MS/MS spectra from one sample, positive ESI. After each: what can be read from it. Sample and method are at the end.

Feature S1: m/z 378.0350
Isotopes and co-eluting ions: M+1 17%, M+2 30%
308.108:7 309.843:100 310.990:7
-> Reads as inorganic or metal-containing ion. A better scan would help confirm this. (p = 0.78). It comes off at 177 s. Collision energy 35.

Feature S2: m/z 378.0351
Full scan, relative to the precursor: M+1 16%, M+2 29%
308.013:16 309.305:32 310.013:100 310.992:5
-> Reads as inorganic or metal-containing ion. A better scan would help confirm this. (p = 0.78). It comes off at 259 s. Collision energy 35.

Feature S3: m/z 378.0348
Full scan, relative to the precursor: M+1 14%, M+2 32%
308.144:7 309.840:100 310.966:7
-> Reads as inorganic or metal-containing ion. A better scan would help confirm this. (p = 0.78). It comes off at 213 s. Collision energy 35.

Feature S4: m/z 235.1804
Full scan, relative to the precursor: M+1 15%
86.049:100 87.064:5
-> Best ion formula, uncertain: C14H23N2O+. Much of the strong signal is not assigned to this ion. It comes off at 271 s. Collision energy 35.

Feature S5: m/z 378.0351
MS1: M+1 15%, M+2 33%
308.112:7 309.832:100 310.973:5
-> Reads as inorganic or metal-containing ion. A better scan would help confirm this. (p = 0.78). It comes off at 154 s. Collision energy 35.

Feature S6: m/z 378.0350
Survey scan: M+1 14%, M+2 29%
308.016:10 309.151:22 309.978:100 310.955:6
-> Reads as inorganic or metal-containing ion. A better scan would help confirm this. (p = 0.78). It comes off at 184 s. Collision energy 35.

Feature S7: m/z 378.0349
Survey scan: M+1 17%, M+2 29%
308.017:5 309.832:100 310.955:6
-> Reads as inorganic or metal-containing ion. A better scan would help confirm this. (p = 0.78). It comes off at 202 s. Collision energy 35.

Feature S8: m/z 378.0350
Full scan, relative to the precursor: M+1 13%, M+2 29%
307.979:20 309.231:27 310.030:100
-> Reads as inorganic or metal-containing ion. A better scan would help confirm this. (p = 0.78). It comes off at 134 s. Collision energy 35.

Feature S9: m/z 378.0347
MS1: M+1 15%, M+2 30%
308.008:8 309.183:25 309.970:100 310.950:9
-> Reads as inorganic or metal-containing ion. A better scan would help confirm this. (p = 0.78). It comes off at 237 s. Collision energy 35.

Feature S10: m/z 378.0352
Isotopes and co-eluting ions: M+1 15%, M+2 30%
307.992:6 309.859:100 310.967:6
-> Reads as inorganic or metal-containing ion. A better scan would help confirm this. (p = 0.78). It comes off at 143 s. Collision energy 35.

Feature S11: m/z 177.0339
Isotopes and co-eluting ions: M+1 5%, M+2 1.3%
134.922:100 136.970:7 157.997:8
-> Reads as inorganic or metal-containing ion. A better scan would help confirm this. (p = 0.78). It comes off at 228 s. Collision energy 35.

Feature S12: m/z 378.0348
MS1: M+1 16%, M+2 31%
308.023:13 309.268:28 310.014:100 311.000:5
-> Reads as inorganic or metal-containing ion. A better scan would help confirm this. (p = 0.78). It comes off at 208 s. Collision energy 35.

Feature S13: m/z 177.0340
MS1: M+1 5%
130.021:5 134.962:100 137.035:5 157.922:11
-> Reads as inorganic or metal-containing ion. A better scan would help confirm this. (p = 0.78). It comes off at 160 s. Collision energy 35.

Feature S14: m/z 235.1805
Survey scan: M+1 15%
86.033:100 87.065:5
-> Best ion formula, uncertain: C14H23N2O+. A better scan would help confirm this. Much of the strong signal is not assigned to this ion. It comes off at 172 s. Collision energy 35.

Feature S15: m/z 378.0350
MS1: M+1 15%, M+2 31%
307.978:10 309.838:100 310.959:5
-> Reads as inorganic or metal-containing ion. A better scan would help confirm this. (p = 0.78). It comes off at 196 s. Collision energy 35.

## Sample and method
Listed for the study as a whole: Jatropha curcas, blank sample
Mass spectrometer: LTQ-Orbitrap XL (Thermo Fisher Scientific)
Sample: tissue: fruit; dev stage: stage 4; isolate: KDRI2022_SE15_JC0004
Dataset: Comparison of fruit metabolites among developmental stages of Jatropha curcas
